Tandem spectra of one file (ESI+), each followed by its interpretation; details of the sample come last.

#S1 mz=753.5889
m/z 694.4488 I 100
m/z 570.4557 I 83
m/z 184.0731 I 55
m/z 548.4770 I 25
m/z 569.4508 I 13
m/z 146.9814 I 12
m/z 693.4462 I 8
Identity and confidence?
Best ion formula, uncertain: C43H82N2O6P+. Retention 5.7 min.

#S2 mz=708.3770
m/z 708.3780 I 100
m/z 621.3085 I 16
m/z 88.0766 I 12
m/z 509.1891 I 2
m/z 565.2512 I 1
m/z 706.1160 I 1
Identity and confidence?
Low-mass fragments fit 88.0766 C4H10NO+. Ranked ion formulas (unconfirmed): C33H58NO15+, score 0.33. Retention 4.8 min.

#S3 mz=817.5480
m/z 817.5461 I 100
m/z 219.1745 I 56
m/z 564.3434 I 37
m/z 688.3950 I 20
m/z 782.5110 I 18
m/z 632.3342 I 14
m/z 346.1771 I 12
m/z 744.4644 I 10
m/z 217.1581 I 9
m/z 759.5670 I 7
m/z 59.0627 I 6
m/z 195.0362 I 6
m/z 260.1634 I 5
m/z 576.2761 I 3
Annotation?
C48H73N4O7+; most likely C48H69N3O7 as [M+NH4]+. No structure assigned. Likely class: Benzene and substituted derivatives. Confidence 0.73. Retention 5.4 min.
Possible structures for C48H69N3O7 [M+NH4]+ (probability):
- CC(C)(C)c1cc(Cn2c(=O)n(Cc3cc(C(C)(C)C)c(O)c(C(C)(C)C)c3)c(=O)n(C(O)c3cc(C(C)(C)C)c(O)c(C(C)(C)C)c3)c2=O)cc(C(C)(C)C)c1O (in silico), p=0.12
- CC(C)(C)c1cc(Cn2c(=O)n(Cc3cc(C(C)(C)C)c(O)c(C(C)(C)C)c3)c(=O)n(Cc3cc(C(C)(C)C)c(O)c(C(C)(C)CO)c3)c2=O)cc(C(C)(C)C)c1O (in silico), p=0.04
- other, p=0.84
Fragment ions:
- 217.1581: C15H21O+
- 219.1745: C15H23O+
- 346.1771: C18H24N3O4+
- 564.3434: C33H46N3O5+
- 632.3342: C36H46N3O7+ (C12H27N lost)
- 688.3950: C40H54N3O7+ (C8H19N lost)
- 782.5110: C48H68N3O6+ (H2O + NH3 lost)
- 817.5461: C48H73N4O7+ precursor

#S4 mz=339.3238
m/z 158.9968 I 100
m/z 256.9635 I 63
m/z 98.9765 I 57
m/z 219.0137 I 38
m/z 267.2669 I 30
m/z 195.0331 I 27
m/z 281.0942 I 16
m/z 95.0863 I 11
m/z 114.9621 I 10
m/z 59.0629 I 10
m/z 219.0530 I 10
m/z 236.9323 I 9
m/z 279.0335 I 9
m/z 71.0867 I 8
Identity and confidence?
Low-mass fragments fit 95.0863 C7H11+. Retention 5.0 min.

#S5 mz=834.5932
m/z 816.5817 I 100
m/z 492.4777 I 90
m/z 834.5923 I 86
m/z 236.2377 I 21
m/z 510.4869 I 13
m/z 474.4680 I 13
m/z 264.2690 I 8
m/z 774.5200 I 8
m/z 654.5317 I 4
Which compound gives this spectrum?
Tentatively the lipid Hex2Cer 32:1;O2 (C44H83NO13, [M+H]+). Confidence 0.57. Retention 5.2 min.
Fragment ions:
- 236.2377: C16H30N+
- 264.2690: C18H34N+
- 474.4680: C32H60NO+
- 492.4777: C32H62NO2+
- 510.4869: C32H64NO3+
- 654.5317: C38H72NO7+ (C6H12O6 lost)
- 816.5817: C44H82NO12+ (H2O lost)
- 834.5923: C44H84NO13+ precursor

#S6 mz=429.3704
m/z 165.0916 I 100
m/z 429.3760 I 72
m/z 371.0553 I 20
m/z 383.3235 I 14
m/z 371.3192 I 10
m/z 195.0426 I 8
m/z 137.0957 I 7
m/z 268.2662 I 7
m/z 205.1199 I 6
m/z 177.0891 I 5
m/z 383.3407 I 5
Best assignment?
Ranked ion formulas (unconfirmed): C29H49O2+, score 0.09. Retention 5.2 min.

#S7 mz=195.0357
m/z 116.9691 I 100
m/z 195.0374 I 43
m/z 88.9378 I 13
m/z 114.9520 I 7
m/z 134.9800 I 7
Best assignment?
Likely inorganic or metal-containing ion. Confidence 0.80. Retention 5.1 min.

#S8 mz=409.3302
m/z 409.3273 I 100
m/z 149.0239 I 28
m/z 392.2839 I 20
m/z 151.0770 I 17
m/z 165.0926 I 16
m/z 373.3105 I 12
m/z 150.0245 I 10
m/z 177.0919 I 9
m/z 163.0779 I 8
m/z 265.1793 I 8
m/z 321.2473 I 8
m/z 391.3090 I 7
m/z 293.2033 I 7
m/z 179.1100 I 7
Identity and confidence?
Losses from the precursor: 2 H2O to 373.3105. Retention 5.1 min.

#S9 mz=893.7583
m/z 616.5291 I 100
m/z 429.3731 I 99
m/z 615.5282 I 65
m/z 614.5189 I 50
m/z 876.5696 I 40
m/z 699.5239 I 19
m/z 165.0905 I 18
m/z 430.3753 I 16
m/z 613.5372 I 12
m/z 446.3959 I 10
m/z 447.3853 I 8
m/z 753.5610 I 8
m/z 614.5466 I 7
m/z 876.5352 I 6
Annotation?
Best ion formula, uncertain: C58H101O6+. Much of the strong signal is not assigned to this ion. Retention 5.6 min.

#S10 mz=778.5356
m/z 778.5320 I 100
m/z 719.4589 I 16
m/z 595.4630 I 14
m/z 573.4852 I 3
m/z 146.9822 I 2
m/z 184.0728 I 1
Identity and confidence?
Best ion formula, uncertain: C42H78NNaO8P+. Likely class: Glycerophospholipids. Confidence 0.51. Retention 5.8 min.
Fragment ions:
- 146.9822: C2H5NaO4P+
- 719.4589: C39H69NaO8P+ (C3H9N lost)
- 778.5320: C42H78NNaO8P+ precursor

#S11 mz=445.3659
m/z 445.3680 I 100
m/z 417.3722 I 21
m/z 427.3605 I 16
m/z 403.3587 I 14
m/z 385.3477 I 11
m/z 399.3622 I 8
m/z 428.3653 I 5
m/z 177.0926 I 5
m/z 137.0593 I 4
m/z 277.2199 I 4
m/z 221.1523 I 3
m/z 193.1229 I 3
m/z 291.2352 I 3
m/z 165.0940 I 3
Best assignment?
Ion formula C29H49O3+; adduct and structure open. Likely class: Prenol lipids. This scan alone may not settle the call. Confidence 0.95. Retention 5.0 min.
Possible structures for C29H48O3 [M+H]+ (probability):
- CC(=O)Oc1cc(C)c2c(c1)CCC(C)(CCCC(C)CCCC(C)CCCC(C)C)O2, p=0.16
- CC(=CCC1=C(C)C(=O)C2(C)OC2(C)C1=O)CCCC(C)CCCC(C)CCCC(C)C, p=0.04
- Cc1c(C)c2c(c(C)c1O)CC(=O)C(C)(CCCC(C)CCCC(C)CCCC(C)C)O2, p=0.03
- other, p=0.77
Fragment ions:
- 137.0593: C8H9O2+
- 193.1229: C12H17O2+
- 385.3477: C27H45O+ (C2H4O2 lost)
- 399.3622: C28H47O+ (CH2O2 lost)
- 403.3587: C27H47O2+ (C2H2O lost)
- 417.3722: C28H49O2+ (CO lost)
- 445.3680: C29H49O3+ precursor

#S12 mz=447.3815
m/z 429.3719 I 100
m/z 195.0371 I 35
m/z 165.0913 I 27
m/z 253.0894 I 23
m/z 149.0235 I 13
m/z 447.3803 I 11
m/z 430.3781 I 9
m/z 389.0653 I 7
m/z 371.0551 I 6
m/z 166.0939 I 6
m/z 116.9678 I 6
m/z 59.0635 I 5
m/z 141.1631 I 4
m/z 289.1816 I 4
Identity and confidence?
Tentatively Tocopherylquinone, CC1=C(C)C(=O)C(CCC(C)(O)CCCC(C)CCCC(C)CCCC(C)C)=C(C)C1=O or a related isomer (C29H50O3, [M+H]+). Likely class: Prenol lipids. Confidence 0.52. Retention 5.6 min.
Possible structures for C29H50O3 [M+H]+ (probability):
- Tocopherylquinone, CC1=C(C)C(=O)C(CCC(C)(O)CCCC(C)CCCC(C)CCCC(C)C)=C(C)C1=O, p=0.34
- Cc1c(C)c2c(c(C)c1O)CCC(C)(CCCC(C)CCCC(C)CCCC(C)(C)O)O2, p=0.21
- Cc1c(O)c(C)c2c(c1CO)OC(C)(CCCC(C)CCCC(C)CCCC(C)C)CC2, p=0.09
- Cc1c(C)c2c(c(C)c1O)CCC(C)(CCCC(C)CC(O)CC(C)CCCC(C)C)O2, p=0.08
- 13-hydroxy-alpha-tocopherol, Cc1c(C)c2c(c(C)c1O)CCC(C)(CCCC(C)CCCC(C)CCCC(C)CO)O2, p=0.04
- other, p=0.24
Fragment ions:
- 141.1631: C10H21+
- 165.0913: C10H13O2+
- 429.3719: C29H49O2+ (H2O lost)
- 447.3803: C29H51O3+ precursor

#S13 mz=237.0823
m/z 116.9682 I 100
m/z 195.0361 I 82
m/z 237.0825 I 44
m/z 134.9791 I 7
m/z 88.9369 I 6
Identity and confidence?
Likely calcium adduct ion: CaC8H21O3S+. Confidence 0.93. Retention 5.1 min.

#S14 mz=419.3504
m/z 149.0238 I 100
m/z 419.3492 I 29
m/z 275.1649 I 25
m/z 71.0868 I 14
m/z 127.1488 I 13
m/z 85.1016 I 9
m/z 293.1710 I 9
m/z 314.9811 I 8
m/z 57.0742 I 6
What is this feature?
Best ion formula, uncertain: C27H47O3+. May be an in-source fragment. Retention 5.1 min.

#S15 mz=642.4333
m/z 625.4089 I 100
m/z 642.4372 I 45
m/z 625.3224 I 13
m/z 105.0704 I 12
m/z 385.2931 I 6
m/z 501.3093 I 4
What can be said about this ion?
Best ion formula, uncertain: C38H60NO7+. Confidence 0.51. Retention 5.0 min.
Possible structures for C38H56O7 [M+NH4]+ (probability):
- CCCCCCCCCCCCCCCC(=O)OCC(O)C1OC(c2ccc(C)cc2)OC2COC(c3ccc(C)cc3)OC21 (in silico), p=0.10
- other, p=0.90
Fragment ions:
- 105.0704: C8H9+
- 385.2931: C22H41O5+
- 625.4089: C38H57O7+ (NH3 lost)
- 642.4372: C38H60NO7+ precursor

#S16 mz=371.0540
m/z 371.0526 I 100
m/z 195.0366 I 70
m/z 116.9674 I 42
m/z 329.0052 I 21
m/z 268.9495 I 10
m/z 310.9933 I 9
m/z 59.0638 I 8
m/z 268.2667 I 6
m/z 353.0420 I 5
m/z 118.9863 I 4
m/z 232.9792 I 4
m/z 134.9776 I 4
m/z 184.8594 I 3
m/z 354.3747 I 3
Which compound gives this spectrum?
Likely metal adduct ion. Confidence 0.78. Retention 5.2 min.

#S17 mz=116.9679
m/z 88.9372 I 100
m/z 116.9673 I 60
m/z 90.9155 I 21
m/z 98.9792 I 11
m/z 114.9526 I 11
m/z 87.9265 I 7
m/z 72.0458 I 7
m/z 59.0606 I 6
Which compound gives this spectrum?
Likely inorganic or metal-containing ion. Confidence 0.80. Retention 5.1 min.

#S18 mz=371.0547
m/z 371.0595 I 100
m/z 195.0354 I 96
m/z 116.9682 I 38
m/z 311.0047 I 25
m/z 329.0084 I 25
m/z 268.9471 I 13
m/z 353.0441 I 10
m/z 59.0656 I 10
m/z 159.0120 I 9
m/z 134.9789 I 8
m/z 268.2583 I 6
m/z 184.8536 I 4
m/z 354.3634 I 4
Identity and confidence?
Likely metal adduct ion. Confidence 0.78. Retention 5.6 min.

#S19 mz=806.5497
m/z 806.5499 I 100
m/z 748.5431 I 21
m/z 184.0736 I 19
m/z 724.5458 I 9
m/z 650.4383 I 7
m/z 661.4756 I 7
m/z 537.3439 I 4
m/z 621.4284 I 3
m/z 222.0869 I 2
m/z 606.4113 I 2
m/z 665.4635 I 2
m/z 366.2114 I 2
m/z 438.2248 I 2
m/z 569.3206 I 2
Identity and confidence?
Best ion formula, uncertain: C42H81NO11P+. Confidence 0.51. Retention 5.3 min.
Fragment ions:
- 184.0736: C5H15NO4P+
- 366.2114: C16H32NO8+
- 606.4113: C31H61NO8P+
- 650.4383: C33H65NO9P+ (C9H16O2 lost)
- 724.5458: C38H79NO9P+ (C4H2O2 lost)
- 806.5499: C42H81NO11P+ precursor

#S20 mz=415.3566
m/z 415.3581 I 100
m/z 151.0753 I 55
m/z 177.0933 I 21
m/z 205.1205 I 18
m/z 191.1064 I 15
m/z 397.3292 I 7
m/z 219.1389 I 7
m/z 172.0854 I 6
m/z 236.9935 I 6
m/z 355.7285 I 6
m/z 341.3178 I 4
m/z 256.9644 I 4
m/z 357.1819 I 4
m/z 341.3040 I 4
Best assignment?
Best ion formula, uncertain: C28H47O2+. This scan alone may not settle the call. Confidence 0.88. Retention 5.2 min.
Possible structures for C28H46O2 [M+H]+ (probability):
- CC(C)=CCCC(C)CCCC(C)CCCC1(C)CCc2cc(O)c(C)c(C)c2O1, p=0.12
- CC(=CCCC1(C)CCc2cc(O)c(C)c(C)c2O1)CCCC(C)CCCC(C)C, p=0.12
- CC(=CCCC(C)CCCC1(C)CCc2cc(O)c(C)c(C)c2O1)CCCC(C)C, p=0.12
- CC(C)=CCCC(C)CCCC(C)CCCC1(C)CCc2c(C)c(O)cc(C)c2O1, p=0.10
- CC(=CCCC(C)CCCC1(C)CCc2c(C)c(O)cc(C)c2O1)CCCC(C)C, p=0.10
- other, p=0.44
Fragment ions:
- 151.0753: C9H11O2+
- 191.1064: C12H15O2+
- 219.1389: C14H19O2+ (C14H28 lost)
- 415.3581: C28H47O2+ precursor

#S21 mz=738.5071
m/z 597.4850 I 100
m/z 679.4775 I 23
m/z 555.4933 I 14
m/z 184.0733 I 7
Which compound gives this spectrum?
Best ion formula, uncertain: C41H73NO8P+. Retention 5.7 min.

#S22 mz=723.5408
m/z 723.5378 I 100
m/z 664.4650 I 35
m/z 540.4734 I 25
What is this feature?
Tentatively the lipid SM 34:2;O2 (C39H77N2O6P, [M+Na]+). Confidence 0.55. Retention 5.3 min.
Fragment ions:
- 540.4734: C34H63NNaO2+ (C5H14NO4P lost)
- 664.4650: C36H68NNaO6P+ (C3H9N lost)
- 723.5378: C39H77N2NaO6P+ precursor

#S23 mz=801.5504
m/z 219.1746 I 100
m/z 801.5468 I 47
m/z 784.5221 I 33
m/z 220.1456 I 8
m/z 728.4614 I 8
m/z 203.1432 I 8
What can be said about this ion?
[M+NH4]+ of C48H69N3O6; best candidate, uncertain: Irganox 3114, CC(C)(C)c1cc(Cn2c(=O)n(Cc3cc(C(C)(C)C)c(O)c(C(C)(C)C)c3)c(=O)n(Cc3cc(C(C)(C)C)c(O)c(C(C)(C)C)c3)c2=O)cc(C(C)(C)C)c1O. Likely class: Benzene and substituted derivatives. Confidence 0.66. Retention 5.7 min.
Possible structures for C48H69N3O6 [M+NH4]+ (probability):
- Irganox 3114, CC(C)(C)c1cc(Cn2c(=O)n(Cc3cc(C(C)(C)C)c(O)c(C(C)(C)C)c3)c(=O)n(Cc3cc(C(C)(C)C)c(O)c(C(C)(C)C)c3)c2=O)cc(C(C)(C)C)c1O, p=0.66
- other, p=0.34
Fragment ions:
- 203.1432: C14H19O+
- 219.1746: C15H23O+
- 220.1456: C12H18N3O+
- 728.4614: C44H62N3O6+ (C4H11N lost)
- 784.5221: C48H70N3O6+ (NH3 lost)
- 801.5468: C48H73N4O6+ precursor

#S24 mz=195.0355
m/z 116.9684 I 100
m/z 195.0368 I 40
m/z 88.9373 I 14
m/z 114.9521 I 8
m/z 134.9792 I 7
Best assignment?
Likely inorganic or metal-containing ion. Confidence 0.80. Retention 5.5 min.

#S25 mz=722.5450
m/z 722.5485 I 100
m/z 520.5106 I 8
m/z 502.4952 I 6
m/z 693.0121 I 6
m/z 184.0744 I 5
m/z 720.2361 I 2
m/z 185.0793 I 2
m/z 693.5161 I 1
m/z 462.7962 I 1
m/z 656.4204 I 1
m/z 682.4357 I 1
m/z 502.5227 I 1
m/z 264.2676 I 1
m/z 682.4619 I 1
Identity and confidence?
Best ion formula, uncertain: C40H78NNaO6P+. Another ion of the same compound would help confirm this. Confidence 0.71. Retention 5.9 min.
Fragment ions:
- 502.4952: C32H65NNaO+
- 520.5106: C34H66NO2+
- 693.5161: C39H75NaO6P+ (CH3N lost)
- 722.5485: C40H78NNaO6P+ precursor

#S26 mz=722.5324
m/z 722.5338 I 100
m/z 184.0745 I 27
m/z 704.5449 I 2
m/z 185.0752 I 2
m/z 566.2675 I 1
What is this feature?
Tentatively the lipid PS O-32:0 (C38H76NO9P, [M+H]+). Confidence 0.59. Retention 5.2 min.
Fragment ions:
- 184.0745: C5H15NO4P+
- 722.5338: C38H77NO9P+ precursor

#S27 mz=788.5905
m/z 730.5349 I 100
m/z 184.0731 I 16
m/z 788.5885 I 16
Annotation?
Best ion formula, uncertain: C42H83N3O8P+. Confidence 0.58. Retention 5.6 min.
Possible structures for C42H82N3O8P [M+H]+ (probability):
- CCCCCCCCCCCCCCCC(=O)OCC(COP(=O)([O-])OCC[N+](C)(C)C)OC(=O)CCCCCCCCCCCCC1(CCCC)N=N1, p=0.14
- CCCCCCCCCCCCCCCCCC(=O)OCC(COP(=O)([O-])OCC[N+](C)(C)C)OC(=O)CCCCCCCCCCC1(CCCC)N=N1, p=0.05
- CCCCCCCCCCCCCCCCCC(=O)OCC(COP(=O)([O-])OCC[N+](C)(C)C)OC(=O)CCCCC1(CCCCCCCCCC)N=N1, p=0.03
- other, p=0.78
Fragment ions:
- 184.0731: C5H15NO4P+
- 730.5349: C40H77NO8P+ (C2H6N2 lost)
- 788.5885: C42H83N3O8P+ precursor

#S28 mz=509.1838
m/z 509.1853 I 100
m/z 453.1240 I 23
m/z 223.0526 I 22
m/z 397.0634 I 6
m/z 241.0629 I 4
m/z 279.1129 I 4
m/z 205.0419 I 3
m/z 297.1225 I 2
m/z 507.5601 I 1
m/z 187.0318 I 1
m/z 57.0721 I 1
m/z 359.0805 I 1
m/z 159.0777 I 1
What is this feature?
Likely metal adduct ion. Confidence 0.66. Retention 4.8 min.

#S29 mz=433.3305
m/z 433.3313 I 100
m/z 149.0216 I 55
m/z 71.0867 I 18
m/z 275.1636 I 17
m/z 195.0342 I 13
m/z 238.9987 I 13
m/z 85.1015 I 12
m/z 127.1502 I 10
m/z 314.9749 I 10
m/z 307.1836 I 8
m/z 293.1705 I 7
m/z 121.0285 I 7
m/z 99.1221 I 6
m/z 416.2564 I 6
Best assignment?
Ion formula C27H45O4+; adduct and structure open. This scan alone may not settle the call. Retention 5.2 min.

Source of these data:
Organism or sample type: Homo sapiens
Run details: clinical group: treatment-resistant depression; material: blood plasma; treatment: electroconvulsive therapy; time: about 3 weeks, before tenth ECT; method: QTOF positive mode
Title: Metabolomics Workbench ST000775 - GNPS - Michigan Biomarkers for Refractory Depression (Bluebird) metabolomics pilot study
Tags: Metabolomics Workbench, ST000775, MS analysis
Accession: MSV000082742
